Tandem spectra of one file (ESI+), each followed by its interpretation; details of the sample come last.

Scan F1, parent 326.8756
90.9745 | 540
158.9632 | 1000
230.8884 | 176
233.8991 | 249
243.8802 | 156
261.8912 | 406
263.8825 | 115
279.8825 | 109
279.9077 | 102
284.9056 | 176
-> Likely salt cluster ion: C2H6O6Cl2Na4K+. This scan alone may not settle the call. Retention time: 13.9 min.

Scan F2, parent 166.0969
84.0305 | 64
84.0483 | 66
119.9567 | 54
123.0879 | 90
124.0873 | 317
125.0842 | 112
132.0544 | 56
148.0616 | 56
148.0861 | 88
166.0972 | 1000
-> Ion C8H12N3O+, likely [M+H]+ of C8H11N3O; structure open. This scan alone may not settle the call. Retention time: 13.7 min.
Candidates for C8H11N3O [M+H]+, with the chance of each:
  N-(2,5-dimethylpyrimidin-4-yl)acetamide, CC(=O)Nc1nc(C)ncc1C (in silico), p=7%
  CC(=O)Nc1cnc(C)nc1C (in silico), p=3%
  CC(=O)Nc1nc(C)cnc1C (in silico), p=3%
  other, p=87%
Peak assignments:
  166.0972 = C8H12N3O+ (precursor)
  148.0861 = C8H10N3+
  132.0544 = C7H6N3+
  124.0873 = C6H10N3+

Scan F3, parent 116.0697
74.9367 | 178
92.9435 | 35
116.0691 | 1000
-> Tentative composition C5H10NO2+. Retention time: 13.7 min.

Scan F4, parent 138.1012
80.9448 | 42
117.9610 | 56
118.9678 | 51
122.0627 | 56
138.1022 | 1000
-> Tentative composition C7H12N3+. This scan alone may not settle the call. Retention time: 13.6 min.

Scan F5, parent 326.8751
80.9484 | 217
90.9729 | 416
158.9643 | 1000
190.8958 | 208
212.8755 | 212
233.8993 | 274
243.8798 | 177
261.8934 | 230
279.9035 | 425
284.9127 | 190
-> Likely salt cluster ion: C2H6O6Cl2Na4K+. This scan alone may not settle the call. Retention time: 13.9 min.

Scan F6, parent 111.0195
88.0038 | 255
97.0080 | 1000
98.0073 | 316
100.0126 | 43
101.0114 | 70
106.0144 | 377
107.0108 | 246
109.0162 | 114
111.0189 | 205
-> Tentative composition C2H8O3P+. This scan alone may not settle the call. Much of the strong signal is not assigned to this ion. Retention time: 13.8 min.

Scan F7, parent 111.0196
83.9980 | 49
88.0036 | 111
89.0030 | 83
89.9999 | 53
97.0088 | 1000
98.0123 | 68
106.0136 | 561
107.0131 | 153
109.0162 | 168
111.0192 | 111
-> Tentative composition C2H8O3P+. This scan alone may not settle the call. Much of the strong signal is not assigned to this ion. Retention time: 13.7 min.

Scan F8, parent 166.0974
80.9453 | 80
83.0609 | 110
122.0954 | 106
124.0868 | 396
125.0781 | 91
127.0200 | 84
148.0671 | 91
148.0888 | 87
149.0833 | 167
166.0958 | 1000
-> Tentative composition C8H12N3O+. This scan alone may not settle the call. Retention time: 14.1 min.

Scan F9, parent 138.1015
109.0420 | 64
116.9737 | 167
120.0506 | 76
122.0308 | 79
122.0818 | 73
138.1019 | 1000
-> Tentative composition C7H12N3+. This scan alone may not settle the call. Retention time: 13.4 min.

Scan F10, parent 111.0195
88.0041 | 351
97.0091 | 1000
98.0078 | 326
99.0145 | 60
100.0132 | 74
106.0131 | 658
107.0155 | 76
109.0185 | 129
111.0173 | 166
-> Tentative composition C2H8O3P+. This scan alone may not settle the call. Much of the strong signal is not assigned to this ion. Retention time: 13.8 min.

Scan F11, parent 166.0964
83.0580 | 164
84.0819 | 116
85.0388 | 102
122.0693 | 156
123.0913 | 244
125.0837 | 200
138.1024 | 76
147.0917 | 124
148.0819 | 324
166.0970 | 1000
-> Tentative composition C8H12N3O+. This scan alone may not settle the call. Retention time: 13.6 min.

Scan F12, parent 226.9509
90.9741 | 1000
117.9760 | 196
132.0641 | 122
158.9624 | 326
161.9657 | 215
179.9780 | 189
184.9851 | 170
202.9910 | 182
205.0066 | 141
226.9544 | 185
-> Reads as inorganic or metal-containing ion. This scan alone may not settle the call. Retention time: 13.9 min.

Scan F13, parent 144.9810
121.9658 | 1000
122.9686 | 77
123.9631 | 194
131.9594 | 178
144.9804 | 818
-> Reads as inorganic or metal-containing ion. Retention time: 13.9 min.

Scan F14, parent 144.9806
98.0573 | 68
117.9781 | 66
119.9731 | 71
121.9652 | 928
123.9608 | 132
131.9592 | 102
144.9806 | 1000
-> Reads as inorganic or metal-containing ion. Retention time: 13.3 min.

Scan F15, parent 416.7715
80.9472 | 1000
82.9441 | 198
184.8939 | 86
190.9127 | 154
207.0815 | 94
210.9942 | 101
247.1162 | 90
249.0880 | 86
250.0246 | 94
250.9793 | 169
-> Reads as inorganic or metal-containing ion. This scan alone may not settle the call. Retention time: 13.4 min.

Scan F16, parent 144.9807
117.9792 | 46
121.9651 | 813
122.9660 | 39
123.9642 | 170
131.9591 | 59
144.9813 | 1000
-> Reads as inorganic or metal-containing ion. Retention time: 13.9 min.

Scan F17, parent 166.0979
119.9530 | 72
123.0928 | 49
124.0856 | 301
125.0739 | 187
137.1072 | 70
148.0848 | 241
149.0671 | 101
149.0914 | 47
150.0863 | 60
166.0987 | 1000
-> Tentative composition C8H12N3O+. This scan alone may not settle the call. Retention time: 13.6 min.

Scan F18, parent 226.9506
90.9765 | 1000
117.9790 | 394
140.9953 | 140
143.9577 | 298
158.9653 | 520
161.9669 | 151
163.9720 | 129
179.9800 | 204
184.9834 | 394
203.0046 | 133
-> Reads as inorganic or metal-containing ion. This scan alone may not settle the call. Retention time: 13.9 min.

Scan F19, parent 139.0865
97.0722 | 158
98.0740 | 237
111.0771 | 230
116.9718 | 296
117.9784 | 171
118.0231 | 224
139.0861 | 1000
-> Tentative composition C7H11N2O+. This scan alone may not settle the call. Retention time: 13.2 min.

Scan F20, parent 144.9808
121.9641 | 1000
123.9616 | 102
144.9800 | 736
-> Reads as inorganic or metal-containing ion. Retention time: 13.4 min.

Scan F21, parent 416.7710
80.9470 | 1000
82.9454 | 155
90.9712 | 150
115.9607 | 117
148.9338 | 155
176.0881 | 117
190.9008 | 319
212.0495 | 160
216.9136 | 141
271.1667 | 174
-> Reads as inorganic or metal-containing ion. This scan alone may not settle the call. Retention time: 13.8 min.

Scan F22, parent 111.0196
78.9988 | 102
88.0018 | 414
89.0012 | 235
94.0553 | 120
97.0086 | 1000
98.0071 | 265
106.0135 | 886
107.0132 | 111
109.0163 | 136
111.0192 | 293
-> Tentative composition C2H8O3P+. This scan alone may not settle the call. Much of the strong signal is not assigned to this ion. Retention time: 13.7 min.

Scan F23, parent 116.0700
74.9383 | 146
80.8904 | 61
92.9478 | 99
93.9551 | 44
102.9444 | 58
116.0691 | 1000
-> Tentative composition C5H10NO2+. This scan alone may not settle the call. Retention time: 13.6 min.

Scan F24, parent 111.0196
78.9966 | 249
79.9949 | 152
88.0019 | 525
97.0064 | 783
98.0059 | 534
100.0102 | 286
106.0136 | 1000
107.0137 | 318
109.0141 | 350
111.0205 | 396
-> Tentative composition C2H8O3P+. This scan alone may not settle the call. Much of the strong signal is not assigned to this ion. Retention time: 13.8 min.

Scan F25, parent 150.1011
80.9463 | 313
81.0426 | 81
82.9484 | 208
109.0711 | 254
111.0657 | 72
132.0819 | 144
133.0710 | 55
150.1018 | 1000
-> Ion formula C8H12N3+; adduct and structure open. This scan alone may not settle the call. Retention time: 13.9 min.

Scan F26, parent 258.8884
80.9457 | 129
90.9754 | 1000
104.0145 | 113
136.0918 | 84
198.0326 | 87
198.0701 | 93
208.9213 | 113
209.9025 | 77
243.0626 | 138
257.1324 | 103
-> Likely salt cluster ion: CH5O4Cl2Na3K+. This scan alone may not settle the call. Retention time: 14.0 min.

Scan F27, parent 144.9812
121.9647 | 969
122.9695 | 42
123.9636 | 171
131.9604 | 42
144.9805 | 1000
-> Reads as inorganic or metal-containing ion. Retention time: 13.9 min.

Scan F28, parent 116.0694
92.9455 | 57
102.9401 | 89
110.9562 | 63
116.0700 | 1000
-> Ion formula C5H10NO2+; adduct and structure open. This scan alone may not settle the call. Retention time: 13.6 min.

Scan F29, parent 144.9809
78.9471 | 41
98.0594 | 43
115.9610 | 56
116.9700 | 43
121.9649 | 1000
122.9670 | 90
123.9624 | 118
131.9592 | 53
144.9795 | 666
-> Reads as inorganic or metal-containing ion. Retention time: 13.3 min.

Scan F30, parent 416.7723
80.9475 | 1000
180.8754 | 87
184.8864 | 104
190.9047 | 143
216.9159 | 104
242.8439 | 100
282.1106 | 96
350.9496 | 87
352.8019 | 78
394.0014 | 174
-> Reads as inorganic or metal-containing ion. Retention time: 13.5 min.

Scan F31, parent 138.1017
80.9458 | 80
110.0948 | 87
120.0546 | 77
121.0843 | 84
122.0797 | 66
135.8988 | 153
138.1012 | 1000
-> Tentative composition C7H12N3+. This scan alone may not settle the call. Retention time: 13.7 min.

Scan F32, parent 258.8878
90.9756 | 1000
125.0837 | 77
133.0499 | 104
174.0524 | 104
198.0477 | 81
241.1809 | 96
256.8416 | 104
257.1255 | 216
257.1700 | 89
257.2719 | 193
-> Likely salt cluster ion: CH5O4Cl2Na3K+. This scan alone may not settle the call. Retention time: 14.0 min.

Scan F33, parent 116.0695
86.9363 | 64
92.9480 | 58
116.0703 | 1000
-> Ion formula C5H10NO2+; adduct and structure open. This scan alone may not settle the call. Retention time: 13.6 min.

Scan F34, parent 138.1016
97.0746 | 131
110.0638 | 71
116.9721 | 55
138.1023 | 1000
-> Tentative composition C7H12N3+. This scan alone may not settle the call. Retention time: 13.7 min.
Peak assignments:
  138.1023 = C7H12N3+ (precursor)
  97.0746 = C5H9N2+

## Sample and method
MS platform: maXis 4G
Run type: blank
Dataset: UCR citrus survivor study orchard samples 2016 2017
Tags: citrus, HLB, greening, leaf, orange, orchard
